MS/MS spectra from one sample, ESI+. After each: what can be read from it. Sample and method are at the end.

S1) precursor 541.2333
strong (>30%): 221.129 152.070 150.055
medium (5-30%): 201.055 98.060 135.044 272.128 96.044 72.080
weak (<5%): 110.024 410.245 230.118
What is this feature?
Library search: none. Tentative formulas, best first: C32H33N2O6+ 0.59. The first would be C32H32N2O6 as [M+H]+. Assuming C32H33N2O6+: fragments: 272.128 C16H18NO3+, 221.129 C12H17N2O2+, 201.055 C12H9O3+, 152.070 C8H10NO2+, 150.055 C8H8NO2+, 135.044 C8H7O2+, 110.024 C5H4NO2+, 98.060 C5H8NO+, 96.044 C5H6NO+, 72.080 C4H10N+. It comes off at 649 s.

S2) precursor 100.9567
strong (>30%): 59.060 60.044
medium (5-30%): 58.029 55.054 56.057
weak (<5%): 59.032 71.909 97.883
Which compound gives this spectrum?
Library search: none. No confident formula. It comes off at 634 s.

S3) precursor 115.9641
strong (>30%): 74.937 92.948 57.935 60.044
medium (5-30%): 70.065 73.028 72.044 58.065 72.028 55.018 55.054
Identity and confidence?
Likely nickel adduct ion: NiC2H4NO+. Estimated probability 0.86. It comes off at 644 s.

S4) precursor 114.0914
strong (>30%): 114.091 [precursor] 79.054 [C6H7+ loss of H2O + NH3] 72.937 69.070 [C5H9+ loss of CH3NO] 55.054 [C4H7+ loss of C2H5NO]
medium (5-30%): 96.081 [C6H10N+ loss of H2O] 90.947 58.065 [C3H8N+ loss of C3H4O] 67.054 [C5H7+ loss of CH5NO] 68.049 [C4H6N+ loss of C2H6O] 55.018 [C3H3O+ loss of C3H9N] 69.033 [C4H5O+ loss of C2H7N] 86.060 [C4H8NO+ loss of C2H4] 91.000 72.081 [C4H10N+ loss of C2H2O] 97.065 [C6H9O+ loss of NH3] 63.927 70.065 [C4H8N+ loss of C2H4O]
What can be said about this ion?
Ion C6H12NO+, likely [M+H]+ of C6H11NO; structure open. Estimated probability 0.79. It comes off at 658 s.
Structure candidates, most likely first: Caprolactam, OC1=NCCCCC1 as [M+H]+ 0.12 | Aminocaproic acid, NCCCCCC(=O)O as [M+H-H2O]+ 0.04 | Leucine, CC(C)CC(N)C(=O)O as [M+H-H2O]+ 0.04 | 3-iminohexan-2-one, CCCC(=N)C(C)=O as [M+H]+ 0.03 | not listed 0.77

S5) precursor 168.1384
strong (>30%): 55.018 [C3H3O+] 72.081 [C4H10N+ loss of C6H8O] 67.935
medium (5-30%): 97.065 [C6H9O+ loss of C4H9N] 55.054 [C4H7+] 168.140 [precursor] 130.982 126.973 84.960 85.946 124.077 98.061 [C5H8NO+ loss of C5H10]
weak (<5%): 69.070 [C5H9+ loss of C5H9NO] 70.065 [C4H8N+ loss of C6H10O] 103.956 55.935 113.965
Annotation?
Ion C10H18NO+, likely [M+H]+ of C10H17NO; structure open. Estimated probability 0.84. It comes off at 641 s.
Structure candidates for C10H17NO [M+H]+, most likely first: 1-pyrrolidin-1-ylhex-2-en-1-one, CCCC=CC(=O)N1CCCC1 (in silico) 0.14 | not listed 0.86

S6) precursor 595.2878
strong (>30%): 335.257 [C21H35O3+] 95.085 [C7H11+] 81.069 [C6H9+]
medium (5-30%): 93.069 [C7H9+] 109.101 [C8H13+] 79.054 [C6H7+] 121.101 [C9H13+] 107.085 [C8H11+] 135.116 [C10H15+] 98.984 [H4O4P+] 133.101 [C10H13+] 119.085 [C9H11+] 123.116 [C9H15+] 91.054 [C7H7+] 105.069 [C8H9+] 155.010 [C3H8O5P+] 261.221 [C18H29O+] 149.132 [C11H17+]
What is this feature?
Probably LPI 18:3, C27H47O12P, as [M+H]+. Estimated probability 0.72. It comes off at 640 s.

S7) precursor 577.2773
strong (>30%): 155.010 [C3H8O5P+] 98.984 [H4O4P+] 261.221 [C18H29O+] 81.069 [C6H9+]
medium (5-30%): 95.085 [C7H11+] 121.101 [C9H13+] 135.116 [C10H15+] 107.085 [C8H11+] 93.069 [C7H9+] 79.054 [C6H7+] 149.132 [C11H17+] 335.258 [C21H35O3+] 109.101 [C8H13+] 133.101 [C10H13+] 119.085 [C9H11+] 243.211 159.116 [C12H15+] 173.132 [C13H17+]
Which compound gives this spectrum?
Best ion formula, uncertain: C27H46O11P+. Estimated probability 0.78. It comes off at 641 s.

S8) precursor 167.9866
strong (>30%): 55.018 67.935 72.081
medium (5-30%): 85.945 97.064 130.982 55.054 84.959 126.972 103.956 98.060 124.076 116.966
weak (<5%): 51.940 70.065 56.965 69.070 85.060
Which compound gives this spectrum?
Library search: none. No confident formula. It comes off at 642 s.

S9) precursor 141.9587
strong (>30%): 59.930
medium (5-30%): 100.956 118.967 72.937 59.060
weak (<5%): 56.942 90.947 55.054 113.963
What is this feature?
Reads as inorganic or metal-containing ion. Estimated probability 0.80. It comes off at 643 s.

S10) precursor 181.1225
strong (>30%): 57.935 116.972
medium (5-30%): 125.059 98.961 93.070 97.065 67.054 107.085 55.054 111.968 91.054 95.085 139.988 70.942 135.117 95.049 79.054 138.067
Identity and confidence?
Ion formula C11H17O2+; adduct and structure open. A better scan would help confirm this. Some main peaks are unassigned, so the spectrum may be mixed. It comes off at 649 s.

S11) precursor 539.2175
strong (>30%): 270.112 [C16H16NO3+] 201.054 [C12H9O3+] 135.044 [C8H7O2+]
medium (5-30%): 175.039 [C10H7O3+] 96.044 [C5H6NO+] 244.096 [C14H14NO3+] 227.070 [C14H11O3+]
weak (<5%): 173.060 [C11H9O2+] 171.044 201.033 169.065 145.028 143.048 373.107 197.059 141.069 77.900
Annotation?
Best ion formula, uncertain: C32H31N2O6+. Estimated probability 0.66. It comes off at 628 s.

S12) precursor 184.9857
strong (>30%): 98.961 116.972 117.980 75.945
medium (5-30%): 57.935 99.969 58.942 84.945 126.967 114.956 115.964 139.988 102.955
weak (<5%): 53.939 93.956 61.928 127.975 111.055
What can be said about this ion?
Reads as inorganic or metal-containing ion. Estimated probability 0.80. It comes off at 626 s.

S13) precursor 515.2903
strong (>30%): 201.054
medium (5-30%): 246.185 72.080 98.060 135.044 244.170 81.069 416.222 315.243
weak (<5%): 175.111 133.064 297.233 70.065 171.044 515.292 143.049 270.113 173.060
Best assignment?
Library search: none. Tentative formulas, best first: C32H39N2O4+ 0.57. The first would be C32H38N2O4 as [M+H]+. Assuming C32H39N2O4+: main product ions: 416.222 C27H30NO3+, 315.243 C20H31N2O+, 246.185 C16H24NO+, 244.170 C16H22NO+, 201.054 C12H9O3+, 175.111 C12H15O+, 135.044 C8H7O2+, 98.060 C5H8NO+, 81.069 C6H9+, 72.080 C4H10N+. It comes off at 649 s.

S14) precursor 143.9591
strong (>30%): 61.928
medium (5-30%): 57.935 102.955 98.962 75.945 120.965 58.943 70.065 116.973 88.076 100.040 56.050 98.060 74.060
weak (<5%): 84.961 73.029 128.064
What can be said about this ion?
Reads as inorganic or metal-containing ion. Estimated probability 0.80. It comes off at 659 s.

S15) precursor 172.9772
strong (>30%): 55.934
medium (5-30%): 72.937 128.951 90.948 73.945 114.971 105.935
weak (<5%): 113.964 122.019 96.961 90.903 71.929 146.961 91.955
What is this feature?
Reads as inorganic or metal-containing ion. Estimated probability 0.80. It comes off at 660 s.

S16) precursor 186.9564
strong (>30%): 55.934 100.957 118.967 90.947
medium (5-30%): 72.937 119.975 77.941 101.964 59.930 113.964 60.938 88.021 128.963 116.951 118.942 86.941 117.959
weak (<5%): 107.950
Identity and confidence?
Reads as inorganic or metal-containing ion. Estimated probability 0.80. It comes off at 652 s.

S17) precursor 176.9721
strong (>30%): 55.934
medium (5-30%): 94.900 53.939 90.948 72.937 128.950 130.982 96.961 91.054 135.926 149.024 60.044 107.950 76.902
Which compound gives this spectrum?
Reads as inorganic or metal-containing ion. Estimated probability 0.80. It comes off at 626 s.

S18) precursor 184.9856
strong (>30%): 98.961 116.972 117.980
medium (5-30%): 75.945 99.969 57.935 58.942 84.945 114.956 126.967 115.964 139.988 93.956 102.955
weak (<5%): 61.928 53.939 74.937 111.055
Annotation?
Reads as inorganic or metal-containing ion. Estimated probability 0.80. It comes off at 647 s.

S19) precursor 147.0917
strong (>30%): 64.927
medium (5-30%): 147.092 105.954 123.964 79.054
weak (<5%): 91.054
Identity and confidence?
Best ion formula, uncertain: C9H11N2+. This spectrum alone may not be enough to confirm it. Some main peaks are unassigned, so the spectrum may be mixed. It comes off at 652 s.

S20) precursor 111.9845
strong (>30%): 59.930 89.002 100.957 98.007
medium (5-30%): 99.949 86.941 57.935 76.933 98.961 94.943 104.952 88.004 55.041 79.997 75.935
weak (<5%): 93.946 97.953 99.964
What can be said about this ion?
Reads as inorganic or metal-containing ion. Estimated probability 0.80. It comes off at 651 s.

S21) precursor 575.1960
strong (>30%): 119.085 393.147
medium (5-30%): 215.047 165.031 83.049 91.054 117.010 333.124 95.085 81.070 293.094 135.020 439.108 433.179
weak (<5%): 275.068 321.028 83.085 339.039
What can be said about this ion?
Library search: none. No confident formula. Small ions: 119.085 C9H11+, 95.085 C7H11+, 91.054 C7H7+, 83.049 C5H7O+, 81.070 C6H9+. It comes off at 649 s.

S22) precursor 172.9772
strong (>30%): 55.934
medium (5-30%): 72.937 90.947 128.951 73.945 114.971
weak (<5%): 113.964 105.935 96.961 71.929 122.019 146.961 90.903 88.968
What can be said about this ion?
Reads as inorganic or metal-containing ion. Estimated probability 0.80. It comes off at 638 s.

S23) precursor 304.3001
strong (>30%): 91.054 [C7H7+] 58.065 [C3H8N+]
medium (5-30%): 212.237 [C14H30N+ loss of C7H8] 304.300 [precursor]
What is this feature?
Likely Benzododecinium, CCCCCCCCCCCC[N+](C)(C)Cc1ccccc1 or a close isomer (C21H38N, [M]+). Likely class: Benzene and substituted derivatives. Estimated probability 0.82. It comes off at 654 s.
Structure candidates for C21H38N [M]+, most likely first: Benzododecinium, CCCCCCCCCCCC[N+](C)(C)Cc1ccccc1 0.82 | not listed 0.18

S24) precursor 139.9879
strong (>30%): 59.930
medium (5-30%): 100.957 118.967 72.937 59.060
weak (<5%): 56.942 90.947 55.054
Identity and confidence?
Reads as inorganic or metal-containing ion. Estimated probability 0.80. It comes off at 642 s.

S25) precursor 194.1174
strong (>30%): 135.045 [C8H7O2+ loss of C3H9N] 58.065 107.050 [C7H7O+ loss of C4H9NO]
medium (5-30%): 70.942 82.933
weak (<5%): 73.047 182.059 184.042 152.086
What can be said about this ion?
Best ion formula, uncertain: C11H16NO2+. This ion alone may not settle the call. Estimated probability 0.71. It comes off at 625 s.

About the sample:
Species: Piper
MS platform: Orbitrap ID-X
Preparation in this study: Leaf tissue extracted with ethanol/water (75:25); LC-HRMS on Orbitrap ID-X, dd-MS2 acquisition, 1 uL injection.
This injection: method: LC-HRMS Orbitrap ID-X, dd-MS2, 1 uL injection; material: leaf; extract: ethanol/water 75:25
Dataset: Piper Plants LC-HRMS Screening
